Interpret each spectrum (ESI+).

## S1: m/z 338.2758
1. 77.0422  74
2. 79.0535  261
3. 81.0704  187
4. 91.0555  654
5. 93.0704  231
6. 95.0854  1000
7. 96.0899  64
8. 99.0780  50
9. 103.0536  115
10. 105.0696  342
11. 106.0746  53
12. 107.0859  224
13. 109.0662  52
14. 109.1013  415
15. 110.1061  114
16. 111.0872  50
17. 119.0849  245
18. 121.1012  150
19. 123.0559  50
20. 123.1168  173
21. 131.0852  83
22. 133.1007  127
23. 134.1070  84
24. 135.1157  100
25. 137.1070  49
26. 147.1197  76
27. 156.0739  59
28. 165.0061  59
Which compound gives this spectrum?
Small ions: 133.1007 C10H13+, 131.0852 C10H11+, 123.1168 C9H15+, 121.1012 C9H13+, 119.0849 C9H11+, 109.1013 C8H13+, 107.0859 C8H11+, 105.0696 C8H9+, 103.0536 C8H7+, 95.0854 C7H11+, 93.0704 C7H9+, 81.0704 C6H9+, 79.0535 C6H7+. No confident formula. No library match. tR 7.7 min.

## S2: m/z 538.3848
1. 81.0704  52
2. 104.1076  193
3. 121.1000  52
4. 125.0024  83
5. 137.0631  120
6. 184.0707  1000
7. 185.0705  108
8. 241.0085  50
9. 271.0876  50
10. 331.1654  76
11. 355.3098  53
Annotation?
Composition C27H57NO7P+; not identified further. A better scan would help confirm this. tR 7.8 min.

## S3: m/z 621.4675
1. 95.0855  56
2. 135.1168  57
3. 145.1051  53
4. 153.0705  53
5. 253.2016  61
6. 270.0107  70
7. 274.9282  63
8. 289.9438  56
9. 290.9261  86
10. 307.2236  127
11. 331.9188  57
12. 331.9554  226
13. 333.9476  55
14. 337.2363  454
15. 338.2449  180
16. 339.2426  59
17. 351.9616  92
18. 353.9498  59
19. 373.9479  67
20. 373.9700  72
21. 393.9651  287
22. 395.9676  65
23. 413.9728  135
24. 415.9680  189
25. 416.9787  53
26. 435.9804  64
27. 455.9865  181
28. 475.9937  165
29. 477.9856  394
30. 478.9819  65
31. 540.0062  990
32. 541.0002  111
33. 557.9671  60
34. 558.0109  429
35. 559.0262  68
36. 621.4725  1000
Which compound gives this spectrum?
Ion formula probably C35H66NaO7+. A better scan would help confirm this. Much of the strong signal is not assigned to this ion. tR 8.4 min.

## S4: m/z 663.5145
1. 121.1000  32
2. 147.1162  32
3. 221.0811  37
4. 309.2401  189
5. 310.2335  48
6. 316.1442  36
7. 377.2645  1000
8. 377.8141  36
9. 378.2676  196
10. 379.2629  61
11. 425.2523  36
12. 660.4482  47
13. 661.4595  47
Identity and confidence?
Ion formula probably C38H72NaO7+. tR 7.8 min.
Peaks: 309.2401 = C17H34NaO3+; 377.2645 = C21H38NaO4+

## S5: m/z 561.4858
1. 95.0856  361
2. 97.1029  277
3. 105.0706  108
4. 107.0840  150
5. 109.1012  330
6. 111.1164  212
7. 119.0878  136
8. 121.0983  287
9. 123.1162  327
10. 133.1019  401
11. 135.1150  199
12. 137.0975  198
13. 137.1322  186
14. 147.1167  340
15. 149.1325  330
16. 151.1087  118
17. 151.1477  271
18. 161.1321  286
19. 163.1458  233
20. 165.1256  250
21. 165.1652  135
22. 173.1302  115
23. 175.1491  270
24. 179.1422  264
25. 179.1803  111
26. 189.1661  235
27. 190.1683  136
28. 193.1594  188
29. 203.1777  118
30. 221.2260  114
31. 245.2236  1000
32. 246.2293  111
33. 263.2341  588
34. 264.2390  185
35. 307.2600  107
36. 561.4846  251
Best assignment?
Composition C36H65O4+; not identified further. A better scan would help confirm this. tR 8.3 min.

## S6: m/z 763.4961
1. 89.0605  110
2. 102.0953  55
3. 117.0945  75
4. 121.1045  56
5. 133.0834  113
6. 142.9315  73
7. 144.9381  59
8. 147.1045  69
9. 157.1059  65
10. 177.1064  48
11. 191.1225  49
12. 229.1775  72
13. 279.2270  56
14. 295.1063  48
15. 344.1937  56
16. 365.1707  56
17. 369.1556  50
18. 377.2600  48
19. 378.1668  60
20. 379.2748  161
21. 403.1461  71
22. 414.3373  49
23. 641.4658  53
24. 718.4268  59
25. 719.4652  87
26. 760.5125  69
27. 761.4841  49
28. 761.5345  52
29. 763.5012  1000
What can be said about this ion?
Ion formula probably C40H73N2NaO8P+. This ion alone may not settle the call. tR 8.3 min.

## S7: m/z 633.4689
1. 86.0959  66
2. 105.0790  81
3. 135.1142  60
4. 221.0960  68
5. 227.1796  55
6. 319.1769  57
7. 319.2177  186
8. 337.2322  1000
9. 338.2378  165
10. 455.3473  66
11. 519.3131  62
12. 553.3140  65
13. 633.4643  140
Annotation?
Ion formula probably C36H66NaO7+. A better scan would help confirm this. tR 8.0 min.

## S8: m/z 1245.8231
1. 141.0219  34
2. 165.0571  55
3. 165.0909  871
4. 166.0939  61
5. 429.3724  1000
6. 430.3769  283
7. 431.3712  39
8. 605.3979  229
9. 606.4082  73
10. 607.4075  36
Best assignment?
C70H117O18+; most likely C35H58O9 as [2M+H]+. No structure assigned. This ion alone may not settle the call. tR 7.5 min.
Peaks: 165.0909 = C10H13O2+; 429.3724 = C29H49O2+

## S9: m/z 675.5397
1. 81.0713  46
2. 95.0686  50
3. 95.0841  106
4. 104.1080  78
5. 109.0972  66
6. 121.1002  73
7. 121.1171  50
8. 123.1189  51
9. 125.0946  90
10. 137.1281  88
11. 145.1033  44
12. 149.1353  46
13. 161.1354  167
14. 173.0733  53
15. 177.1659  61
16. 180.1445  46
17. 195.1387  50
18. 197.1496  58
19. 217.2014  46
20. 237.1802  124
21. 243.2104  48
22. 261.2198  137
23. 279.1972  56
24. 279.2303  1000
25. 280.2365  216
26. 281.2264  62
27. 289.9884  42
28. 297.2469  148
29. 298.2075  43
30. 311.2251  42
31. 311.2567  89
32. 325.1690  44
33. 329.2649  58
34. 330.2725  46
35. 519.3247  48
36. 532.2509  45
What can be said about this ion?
Ion formula probably C37H76N2O6P+. A better scan would help confirm this. tR 7.5 min.
Peaks: 121.1002 = C9H13+; 195.1387 = C12H19O2+; 243.2104 = C18H27+; 261.2198 = C18H29O+; 279.2303 = C18H31O2+; 281.2264 = C21H29+; 311.2567 = C19H35O3+

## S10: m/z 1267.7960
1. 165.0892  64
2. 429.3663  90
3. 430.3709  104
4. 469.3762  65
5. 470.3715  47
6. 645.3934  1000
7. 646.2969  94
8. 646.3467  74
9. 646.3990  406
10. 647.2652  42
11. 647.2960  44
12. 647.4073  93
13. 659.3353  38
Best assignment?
Ion formula probably C70H116NaO18+. Much of the strong signal is not assigned to this ion. tR 7.5 min.

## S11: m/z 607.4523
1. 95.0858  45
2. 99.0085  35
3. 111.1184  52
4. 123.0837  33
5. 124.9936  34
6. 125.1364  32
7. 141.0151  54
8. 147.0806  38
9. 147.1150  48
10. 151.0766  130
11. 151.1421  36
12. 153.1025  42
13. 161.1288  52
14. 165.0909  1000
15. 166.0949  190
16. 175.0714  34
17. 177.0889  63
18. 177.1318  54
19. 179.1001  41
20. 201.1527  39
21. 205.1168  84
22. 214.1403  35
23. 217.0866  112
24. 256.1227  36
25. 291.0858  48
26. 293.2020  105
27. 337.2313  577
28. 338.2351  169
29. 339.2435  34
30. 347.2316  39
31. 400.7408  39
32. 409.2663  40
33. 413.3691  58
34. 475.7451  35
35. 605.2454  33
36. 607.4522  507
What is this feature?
Composition C34H64NaO7+; not identified further. A better scan would help confirm this. tR 7.6 min.

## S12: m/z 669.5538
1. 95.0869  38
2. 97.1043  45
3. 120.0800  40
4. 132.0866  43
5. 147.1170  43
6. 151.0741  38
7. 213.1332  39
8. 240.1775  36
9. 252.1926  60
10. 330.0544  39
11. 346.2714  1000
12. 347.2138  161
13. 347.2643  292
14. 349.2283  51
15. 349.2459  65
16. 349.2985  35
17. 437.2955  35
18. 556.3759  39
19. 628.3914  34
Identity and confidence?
Ion formula probably C40H74N2NaO4+. A better scan would help confirm this. tR 7.4 min.
Peaks: 147.1170 = C11H15+; 252.1926 = C13H27NNaO2+; 346.2714 = C20H37NNaO2+; 349.2459 = C18H34N2NaO3+

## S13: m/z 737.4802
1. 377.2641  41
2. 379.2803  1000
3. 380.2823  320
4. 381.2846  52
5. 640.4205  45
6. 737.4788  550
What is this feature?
C40H66N4NaO7+; most likely C40H66N4O7 as [M+Na]+. No structure assigned. This ion alone may not settle the call. tR 8.3 min.

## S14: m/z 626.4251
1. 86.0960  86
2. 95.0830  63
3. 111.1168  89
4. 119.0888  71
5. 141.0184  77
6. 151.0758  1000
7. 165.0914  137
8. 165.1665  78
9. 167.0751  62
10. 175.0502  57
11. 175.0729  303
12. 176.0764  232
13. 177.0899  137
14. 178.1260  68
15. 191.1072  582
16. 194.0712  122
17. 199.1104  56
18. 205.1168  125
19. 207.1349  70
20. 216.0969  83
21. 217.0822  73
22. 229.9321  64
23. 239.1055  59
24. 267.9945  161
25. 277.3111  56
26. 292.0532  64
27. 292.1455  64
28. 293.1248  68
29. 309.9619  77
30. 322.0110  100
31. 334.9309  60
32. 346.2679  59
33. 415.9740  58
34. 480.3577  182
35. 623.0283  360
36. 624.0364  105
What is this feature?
Ion formula probably C34H60NO9+. A better scan would help confirm this. tR 7.4 min.
Peaks: 111.1168 = C8H15+; 141.0184 = C6H5O4+; 151.0758 = C9H11O2+; 165.0914 = C10H13O2+; 177.0899 = C11H13O2+; 191.1072 = C12H15O2+; 199.1104 = C14H15O+; 239.1055 = C16H15O2+; 480.3577 = C32H48O3+•

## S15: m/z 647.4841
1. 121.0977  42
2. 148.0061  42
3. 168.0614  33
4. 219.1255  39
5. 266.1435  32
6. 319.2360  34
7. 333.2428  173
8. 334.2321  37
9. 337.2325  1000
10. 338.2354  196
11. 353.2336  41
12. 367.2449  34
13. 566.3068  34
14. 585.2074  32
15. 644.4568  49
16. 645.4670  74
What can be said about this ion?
Ion formula probably C37H68NaO7+. This ion alone may not settle the call. tR 8.8 min.

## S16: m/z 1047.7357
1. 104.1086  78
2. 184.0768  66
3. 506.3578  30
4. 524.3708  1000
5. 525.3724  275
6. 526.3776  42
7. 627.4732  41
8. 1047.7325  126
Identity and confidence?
Composition C52H109N2O14P2+; not identified further. Much of the strong signal is not assigned to this ion. tR 7.4 min.

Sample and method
Species: Mus musculus
MS platform: maXis
Preparation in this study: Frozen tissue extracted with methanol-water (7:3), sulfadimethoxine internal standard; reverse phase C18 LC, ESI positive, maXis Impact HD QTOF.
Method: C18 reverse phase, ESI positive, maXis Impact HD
Material: feces
Treatment: gavage of Taurocholic acid
Background: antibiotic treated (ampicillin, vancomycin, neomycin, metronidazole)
Health: healthy
Extract: methanol-water (7:3)
Study: Antibiotic Mice All Tissue
Tags: Antibiotics, Bile Acids, Mice tissue
